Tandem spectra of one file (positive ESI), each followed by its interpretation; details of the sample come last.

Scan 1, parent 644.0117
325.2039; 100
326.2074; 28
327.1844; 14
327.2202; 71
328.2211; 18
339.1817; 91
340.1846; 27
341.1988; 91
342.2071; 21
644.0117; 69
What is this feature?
Reads as inorganic or metal-containing ion. A better scan would help confirm this. Estimated probability 0.78. Elutes at 0.0 min.

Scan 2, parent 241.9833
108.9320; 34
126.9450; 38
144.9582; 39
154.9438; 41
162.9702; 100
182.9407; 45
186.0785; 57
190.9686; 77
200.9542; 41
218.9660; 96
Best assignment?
Reads as inorganic or metal-containing ion. Estimated probability 0.80. Elutes at 0.2 min.

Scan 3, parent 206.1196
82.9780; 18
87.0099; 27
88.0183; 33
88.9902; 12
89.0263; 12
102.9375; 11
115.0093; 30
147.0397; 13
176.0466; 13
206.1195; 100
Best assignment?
No formula scored well. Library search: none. Elutes at 0.3 min.

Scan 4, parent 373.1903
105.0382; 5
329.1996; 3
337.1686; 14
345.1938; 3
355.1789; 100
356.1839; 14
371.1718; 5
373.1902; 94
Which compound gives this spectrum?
Mass differences fit H2O to 355.1789, 2 H2O to 337.1686. No formula scored well. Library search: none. Elutes at 0.6 min.

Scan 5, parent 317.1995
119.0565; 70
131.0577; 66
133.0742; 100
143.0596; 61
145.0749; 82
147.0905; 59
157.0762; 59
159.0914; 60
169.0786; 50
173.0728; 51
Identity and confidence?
Small ions: 159.0914 C10H11N2+, 157.0762 C10H9N2+. Often a marker: 159.0914 (tryptophan immonium); isomers are possible. No formula scored well. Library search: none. Elutes at 0.7 min.

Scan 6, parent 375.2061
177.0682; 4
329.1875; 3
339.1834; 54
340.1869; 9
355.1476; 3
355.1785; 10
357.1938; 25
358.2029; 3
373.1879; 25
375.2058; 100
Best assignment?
Tentative composition C24H27N2O2+. A better scan would help confirm this. Elutes at 0.9 min.

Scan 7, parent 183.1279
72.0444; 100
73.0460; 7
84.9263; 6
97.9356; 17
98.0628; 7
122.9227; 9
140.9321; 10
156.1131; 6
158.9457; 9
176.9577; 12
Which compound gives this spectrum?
No formula scored well. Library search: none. Elutes at 1.0 min.

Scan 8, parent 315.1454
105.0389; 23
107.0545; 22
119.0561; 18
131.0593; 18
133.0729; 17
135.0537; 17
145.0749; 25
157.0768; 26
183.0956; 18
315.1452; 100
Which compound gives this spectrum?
No formula scored well. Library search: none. Elutes at 1.0 min.

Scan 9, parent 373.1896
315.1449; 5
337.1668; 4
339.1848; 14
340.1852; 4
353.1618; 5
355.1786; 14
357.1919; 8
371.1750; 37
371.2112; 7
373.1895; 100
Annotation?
Mass differences fit H2O to 355.1786, 2 H2O to 337.1668. No formula scored well. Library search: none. Elutes at 1.2 min.

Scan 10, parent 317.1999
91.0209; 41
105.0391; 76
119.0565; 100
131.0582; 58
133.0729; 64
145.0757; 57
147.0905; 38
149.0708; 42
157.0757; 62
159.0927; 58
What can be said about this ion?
Small ions: 157.0757 C10H9N2+, 145.0757 C9H9N2+. No formula scored well. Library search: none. Elutes at 1.4 min.

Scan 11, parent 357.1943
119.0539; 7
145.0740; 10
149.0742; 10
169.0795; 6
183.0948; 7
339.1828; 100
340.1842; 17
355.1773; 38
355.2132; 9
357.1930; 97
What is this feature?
Mass differences fit H2O to 339.1828. Ranked ion formulas (unconfirmed): C17H30N2O4P+ (score 0.66, explains 29%). If right, neutral C17H29N2O4P, [M+H]+. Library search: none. Elutes at 1.7 min.

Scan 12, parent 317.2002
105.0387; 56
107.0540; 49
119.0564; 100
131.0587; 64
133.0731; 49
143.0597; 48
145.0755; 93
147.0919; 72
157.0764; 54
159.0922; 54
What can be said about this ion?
Small ions: 159.0922 C10H11N2+, 157.0764 C10H9N2+, 147.0919 C9H11N2+, 145.0755 C9H9N2+. Often a marker: 159.0922 (tryptophan immonium); isomers are possible. No formula scored well. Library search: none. Elutes at 2.0 min.

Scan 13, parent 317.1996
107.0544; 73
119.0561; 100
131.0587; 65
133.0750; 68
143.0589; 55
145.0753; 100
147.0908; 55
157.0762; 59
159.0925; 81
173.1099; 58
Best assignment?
Small ions: 157.0762 C10H9N2+. No formula scored well. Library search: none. Elutes at 2.6 min.

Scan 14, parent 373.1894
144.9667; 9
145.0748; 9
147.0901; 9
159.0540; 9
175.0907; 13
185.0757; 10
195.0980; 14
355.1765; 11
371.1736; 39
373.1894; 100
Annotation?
No formula scored well. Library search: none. Elutes at 2.8 min.

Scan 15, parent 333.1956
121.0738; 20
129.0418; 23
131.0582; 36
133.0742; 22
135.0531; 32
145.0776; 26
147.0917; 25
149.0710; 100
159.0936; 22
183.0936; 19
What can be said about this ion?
Small ions: 147.0917 C9H11N2+. No formula scored well. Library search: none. Elutes at 2.9 min.

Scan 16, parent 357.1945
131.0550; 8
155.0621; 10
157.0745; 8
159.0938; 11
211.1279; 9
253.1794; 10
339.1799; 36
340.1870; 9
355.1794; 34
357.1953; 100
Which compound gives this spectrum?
No formula scored well. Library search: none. Elutes at 3.1 min.

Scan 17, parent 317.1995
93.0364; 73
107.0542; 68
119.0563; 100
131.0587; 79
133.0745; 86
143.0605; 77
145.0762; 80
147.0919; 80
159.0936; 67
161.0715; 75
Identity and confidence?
Small ions: 147.0919 C9H11N2+, 145.0762 C9H9N2+, 143.0605 C9H7N2+. No formula scored well. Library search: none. Elutes at 3.1 min.

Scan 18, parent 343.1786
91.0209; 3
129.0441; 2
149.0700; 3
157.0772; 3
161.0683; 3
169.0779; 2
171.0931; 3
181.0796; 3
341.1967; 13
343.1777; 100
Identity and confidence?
No formula scored well. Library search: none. Elutes at 3.5 min.

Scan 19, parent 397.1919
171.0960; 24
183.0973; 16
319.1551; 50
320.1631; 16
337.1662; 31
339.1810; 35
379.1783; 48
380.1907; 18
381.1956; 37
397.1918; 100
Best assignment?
No formula scored well. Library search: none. Elutes at 3.8 min.

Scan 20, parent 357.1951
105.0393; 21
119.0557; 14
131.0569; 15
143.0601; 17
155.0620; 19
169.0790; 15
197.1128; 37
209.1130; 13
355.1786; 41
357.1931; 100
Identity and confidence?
Small ions: 143.0601 C9H7N2+. No formula scored well. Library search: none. Elutes at 3.8 min.

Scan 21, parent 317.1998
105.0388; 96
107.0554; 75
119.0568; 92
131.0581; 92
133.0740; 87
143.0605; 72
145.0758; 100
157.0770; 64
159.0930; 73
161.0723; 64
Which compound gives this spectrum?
Small ions: 145.0758 C9H9N2+, 143.0605 C9H7N2+. No formula scored well. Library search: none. Elutes at 3.8 min.

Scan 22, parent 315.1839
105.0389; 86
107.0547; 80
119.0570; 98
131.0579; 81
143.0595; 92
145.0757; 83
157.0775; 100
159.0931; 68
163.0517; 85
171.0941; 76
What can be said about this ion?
Small ions: 145.0757 C9H9N2+. No formula scored well. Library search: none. Elutes at 3.9 min.

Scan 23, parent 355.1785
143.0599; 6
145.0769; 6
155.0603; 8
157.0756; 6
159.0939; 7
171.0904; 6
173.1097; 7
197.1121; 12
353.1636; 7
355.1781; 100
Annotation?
Small ions: 157.0756 C10H9N2+, 143.0599 C9H7N2+. No formula scored well. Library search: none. Elutes at 3.9 min.

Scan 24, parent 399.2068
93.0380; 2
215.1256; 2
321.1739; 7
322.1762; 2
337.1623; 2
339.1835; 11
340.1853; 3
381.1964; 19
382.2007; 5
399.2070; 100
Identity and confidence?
Mass differences fit H2O to 381.1964. No formula scored well. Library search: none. Elutes at 3.9 min.

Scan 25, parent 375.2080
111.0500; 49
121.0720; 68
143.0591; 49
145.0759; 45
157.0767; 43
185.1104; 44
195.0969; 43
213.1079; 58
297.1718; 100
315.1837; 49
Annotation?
Small ions: 145.0759 C9H9N2+. No formula scored well. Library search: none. Elutes at 4.1 min.

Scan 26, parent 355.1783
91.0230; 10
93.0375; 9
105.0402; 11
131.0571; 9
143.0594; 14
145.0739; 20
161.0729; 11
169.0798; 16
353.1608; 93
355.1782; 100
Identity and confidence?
No formula scored well. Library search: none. Elutes at 4.2 min.

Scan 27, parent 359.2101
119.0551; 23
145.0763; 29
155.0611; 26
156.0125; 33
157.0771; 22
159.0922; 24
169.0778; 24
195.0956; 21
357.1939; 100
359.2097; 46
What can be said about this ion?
Small ions: 159.0922 C10H11N2+, 145.0763 C9H9N2+. Often a marker: 159.0922 (tryptophan immonium); isomers are possible. No formula scored well. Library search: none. Elutes at 4.2 min.

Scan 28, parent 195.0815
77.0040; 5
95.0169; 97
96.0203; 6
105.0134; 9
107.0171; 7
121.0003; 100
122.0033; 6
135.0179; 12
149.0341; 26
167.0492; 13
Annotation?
Mass differences fit C2H4 to 167.0492. No formula scored well. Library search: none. Elutes at 4.2 min.

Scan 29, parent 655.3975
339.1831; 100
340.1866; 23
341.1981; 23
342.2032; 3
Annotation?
Ion formula C40H56NaO6+; adduct and structure open. Elutes at 4.4 min.

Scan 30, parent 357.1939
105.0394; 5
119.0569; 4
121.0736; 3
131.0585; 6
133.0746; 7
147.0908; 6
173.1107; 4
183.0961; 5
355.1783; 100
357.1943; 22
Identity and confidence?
Ranked ion formulas (unconfirmed): C17H30N2O4P+ (score 0.41, explains 43%). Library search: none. Elutes at 4.4 min.

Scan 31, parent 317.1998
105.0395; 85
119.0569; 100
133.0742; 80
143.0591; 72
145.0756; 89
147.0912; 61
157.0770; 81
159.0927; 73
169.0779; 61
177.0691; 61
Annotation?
Small ions: 147.0912 C9H11N2+, 145.0756 C9H9N2+. No formula scored well. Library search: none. Elutes at 4.6 min.

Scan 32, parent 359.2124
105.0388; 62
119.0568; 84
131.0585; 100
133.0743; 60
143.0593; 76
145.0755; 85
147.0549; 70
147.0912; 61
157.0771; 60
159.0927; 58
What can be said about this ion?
Small ions: 147.0912 C9H11N2+, 147.0549 C8H7N2O+, 145.0755 C9H9N2+. No formula scored well. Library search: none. Elutes at 4.6 min.

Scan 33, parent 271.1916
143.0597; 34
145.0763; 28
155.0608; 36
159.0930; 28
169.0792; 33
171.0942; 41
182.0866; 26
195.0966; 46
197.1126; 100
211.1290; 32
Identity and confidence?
Small ions: 155.0608 C10H7N2+, 145.0763 C9H9N2+. No formula scored well. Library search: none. Elutes at 4.6 min.

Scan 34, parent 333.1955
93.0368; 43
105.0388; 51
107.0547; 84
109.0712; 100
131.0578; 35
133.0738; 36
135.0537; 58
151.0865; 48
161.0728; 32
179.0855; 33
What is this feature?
Small ions: 151.0865 C8H11N2O+. No formula scored well. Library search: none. Elutes at 4.7 min.

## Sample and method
Sample origin: Sarcophyton glaucum
Instrument: maXis
Study design: Crude extracts of Sarcophyton soft corals collected around Palau were profiled by LC-MS/MS to explore cembranoid diterpene chemistry. Samples cover two species and genetic clades from several reef sites, alongside reference cembranoid standards and blanks.
Extract: dichloromethane-methanol (1:1)
Material: soft coral crude extract
Setting: West Channel
Strain: S. glaucum clade F
Method: C18 reverse phase, ESI positive, maXis
Latitude and longitude as deposited: 7.54 N, 134.47 E
Dataset: Sarcophyton coral samples from Palau
